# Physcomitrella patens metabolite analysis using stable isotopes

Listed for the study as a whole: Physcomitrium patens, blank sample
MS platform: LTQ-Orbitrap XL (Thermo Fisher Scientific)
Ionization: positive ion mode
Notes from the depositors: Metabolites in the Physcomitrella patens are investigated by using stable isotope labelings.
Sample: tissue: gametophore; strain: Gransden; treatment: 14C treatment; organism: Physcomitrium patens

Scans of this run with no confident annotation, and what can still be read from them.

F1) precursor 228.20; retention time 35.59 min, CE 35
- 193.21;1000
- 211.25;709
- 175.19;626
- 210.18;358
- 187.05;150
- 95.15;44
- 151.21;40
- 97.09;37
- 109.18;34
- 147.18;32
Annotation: Tentative composition C13H26NO2+. This scan alone may not settle the call.

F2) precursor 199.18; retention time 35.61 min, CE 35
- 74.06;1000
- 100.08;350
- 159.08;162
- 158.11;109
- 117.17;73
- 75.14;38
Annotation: Tentative composition C11H23N2O+. This spectrum alone may not be enough to confirm it.
Structure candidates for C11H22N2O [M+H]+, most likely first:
- 3-cyclohexyl-1,1-diethylurea, CCN(CC)C(=O)NC1CCCCC1 (0.17)
- not listed (0.83)

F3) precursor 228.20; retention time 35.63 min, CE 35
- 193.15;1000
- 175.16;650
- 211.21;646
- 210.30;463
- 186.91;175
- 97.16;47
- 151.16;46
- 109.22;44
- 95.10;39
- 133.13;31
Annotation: Ion formula C13H26NO2+; adduct and structure open. This scan alone may not settle the call.

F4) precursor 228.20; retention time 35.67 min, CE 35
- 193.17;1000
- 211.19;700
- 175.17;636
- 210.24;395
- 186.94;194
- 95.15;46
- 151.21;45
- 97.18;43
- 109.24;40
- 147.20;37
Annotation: Ion formula C13H26NO2+; adduct and structure open. This scan alone may not settle the call.

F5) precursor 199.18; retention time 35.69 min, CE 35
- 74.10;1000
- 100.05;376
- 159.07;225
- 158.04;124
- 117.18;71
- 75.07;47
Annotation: Tentative composition C11H23N2O+. This spectrum alone may not be enough to confirm it.
Structure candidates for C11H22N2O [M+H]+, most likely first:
- 3-cyclohexyl-1,1-diethylurea, CCN(CC)C(=O)NC1CCCCC1 (0.17)
- not listed (0.83)

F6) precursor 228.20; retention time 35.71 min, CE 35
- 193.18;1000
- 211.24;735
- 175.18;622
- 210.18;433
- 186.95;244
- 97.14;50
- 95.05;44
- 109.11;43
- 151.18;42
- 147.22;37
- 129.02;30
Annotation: Ion formula C13H26NO2+; adduct and structure open. This scan alone may not settle the call.

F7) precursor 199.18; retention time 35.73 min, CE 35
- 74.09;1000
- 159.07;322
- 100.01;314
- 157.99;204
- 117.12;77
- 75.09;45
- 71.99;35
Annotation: Tentative composition C11H23N2O+. This spectrum alone may not be enough to confirm it.

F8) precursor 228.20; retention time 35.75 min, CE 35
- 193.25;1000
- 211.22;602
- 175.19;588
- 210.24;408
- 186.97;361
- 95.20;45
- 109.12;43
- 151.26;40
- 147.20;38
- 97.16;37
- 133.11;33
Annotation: Ion formula C13H26NO2+; adduct and structure open. This scan alone may not settle the call.

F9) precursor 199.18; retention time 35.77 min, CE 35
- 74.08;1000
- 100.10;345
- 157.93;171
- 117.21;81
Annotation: Tentative composition C11H23N2O+. This spectrum alone may not be enough to confirm it.
Structure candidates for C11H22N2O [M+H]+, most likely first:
- 3-cyclohexyl-1,1-diethylurea, CCN(CC)C(=O)NC1CCCCC1 (0.14)
- not listed (0.86)

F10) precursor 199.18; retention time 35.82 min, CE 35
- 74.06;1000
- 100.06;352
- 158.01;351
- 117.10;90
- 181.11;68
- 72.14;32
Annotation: Tentative composition C11H23N2O+. This spectrum alone may not be enough to confirm it.

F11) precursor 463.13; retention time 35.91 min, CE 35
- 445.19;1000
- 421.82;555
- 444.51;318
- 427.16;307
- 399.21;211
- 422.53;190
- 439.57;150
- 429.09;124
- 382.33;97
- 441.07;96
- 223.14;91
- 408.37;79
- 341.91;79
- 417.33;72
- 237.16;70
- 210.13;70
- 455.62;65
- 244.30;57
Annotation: Tentative composition C23H22F3N2O3S+. This spectrum alone may not be enough to confirm it.

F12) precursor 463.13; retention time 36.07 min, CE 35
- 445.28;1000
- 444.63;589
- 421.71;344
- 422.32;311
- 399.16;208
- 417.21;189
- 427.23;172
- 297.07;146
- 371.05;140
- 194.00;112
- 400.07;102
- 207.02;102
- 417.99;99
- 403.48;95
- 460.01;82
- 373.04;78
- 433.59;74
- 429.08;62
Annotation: Tentative composition C23H22F3N2O3S+. This spectrum alone may not be enough to confirm it.

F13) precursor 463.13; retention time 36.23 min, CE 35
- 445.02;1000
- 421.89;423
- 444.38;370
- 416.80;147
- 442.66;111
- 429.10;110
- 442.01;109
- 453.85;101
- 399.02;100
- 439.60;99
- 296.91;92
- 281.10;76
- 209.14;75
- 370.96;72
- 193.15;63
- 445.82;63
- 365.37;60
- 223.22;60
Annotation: Tentative composition C23H22F3N2O3S+. This spectrum alone may not be enough to confirm it.

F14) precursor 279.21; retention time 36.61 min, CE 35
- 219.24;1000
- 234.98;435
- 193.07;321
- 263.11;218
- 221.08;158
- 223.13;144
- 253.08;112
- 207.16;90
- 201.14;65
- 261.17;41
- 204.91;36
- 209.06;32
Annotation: Tentative composition C16H27N2O2+. This spectrum alone may not be enough to confirm it.

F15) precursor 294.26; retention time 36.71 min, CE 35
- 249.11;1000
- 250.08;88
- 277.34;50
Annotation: Tentative composition C15H36NO4+. This spectrum alone may not be enough to confirm it.

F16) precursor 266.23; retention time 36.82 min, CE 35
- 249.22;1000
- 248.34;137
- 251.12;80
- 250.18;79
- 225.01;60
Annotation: Tentative composition C13H32NO4+. This spectrum alone may not be enough to confirm it.

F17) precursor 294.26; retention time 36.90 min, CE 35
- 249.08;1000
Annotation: Tentative composition C15H36NO4+. This spectrum alone may not be enough to confirm it.

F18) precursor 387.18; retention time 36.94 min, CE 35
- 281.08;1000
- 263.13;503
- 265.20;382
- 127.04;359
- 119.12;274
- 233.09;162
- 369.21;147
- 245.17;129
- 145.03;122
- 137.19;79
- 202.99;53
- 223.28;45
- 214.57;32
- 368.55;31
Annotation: Tentative composition C22H27O6+. This spectrum alone may not be enough to confirm it.

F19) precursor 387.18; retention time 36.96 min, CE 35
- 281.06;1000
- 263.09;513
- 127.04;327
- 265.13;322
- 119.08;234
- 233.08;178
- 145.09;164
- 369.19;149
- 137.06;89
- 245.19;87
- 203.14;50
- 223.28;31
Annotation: Tentative composition C22H27O6+. This spectrum alone may not be enough to confirm it.

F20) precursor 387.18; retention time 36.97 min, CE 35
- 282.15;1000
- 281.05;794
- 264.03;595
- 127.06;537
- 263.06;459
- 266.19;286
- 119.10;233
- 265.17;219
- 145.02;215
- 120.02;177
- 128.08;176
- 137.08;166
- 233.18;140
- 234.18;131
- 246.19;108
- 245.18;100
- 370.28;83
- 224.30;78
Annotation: Tentative composition C22H27O6+. This spectrum alone may not be enough to confirm it.

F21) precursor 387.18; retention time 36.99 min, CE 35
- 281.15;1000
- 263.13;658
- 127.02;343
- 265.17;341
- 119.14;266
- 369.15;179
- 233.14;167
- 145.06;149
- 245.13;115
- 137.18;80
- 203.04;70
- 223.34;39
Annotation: Tentative composition C22H27O6+. This spectrum alone may not be enough to confirm it.

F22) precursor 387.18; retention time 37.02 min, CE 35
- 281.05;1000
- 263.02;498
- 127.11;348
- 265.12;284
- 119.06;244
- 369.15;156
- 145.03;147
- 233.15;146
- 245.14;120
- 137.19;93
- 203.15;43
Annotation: Tentative composition C22H27O6+. This spectrum alone may not be enough to confirm it.

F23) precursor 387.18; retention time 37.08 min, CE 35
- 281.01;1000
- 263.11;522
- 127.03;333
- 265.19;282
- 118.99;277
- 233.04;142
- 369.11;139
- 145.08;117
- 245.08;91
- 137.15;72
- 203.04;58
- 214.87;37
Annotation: Tentative composition C22H27O6+. This spectrum alone may not be enough to confirm it.

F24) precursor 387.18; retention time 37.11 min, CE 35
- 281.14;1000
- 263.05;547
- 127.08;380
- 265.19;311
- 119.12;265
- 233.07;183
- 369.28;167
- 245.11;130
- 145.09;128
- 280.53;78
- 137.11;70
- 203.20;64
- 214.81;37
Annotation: Tentative composition C22H27O6+. This spectrum alone may not be enough to confirm it.

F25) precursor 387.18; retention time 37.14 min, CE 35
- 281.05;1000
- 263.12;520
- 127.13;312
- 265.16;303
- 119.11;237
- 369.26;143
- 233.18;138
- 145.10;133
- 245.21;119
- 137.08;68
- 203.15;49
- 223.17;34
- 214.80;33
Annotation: Tentative composition C22H27O6+. This spectrum alone may not be enough to confirm it.
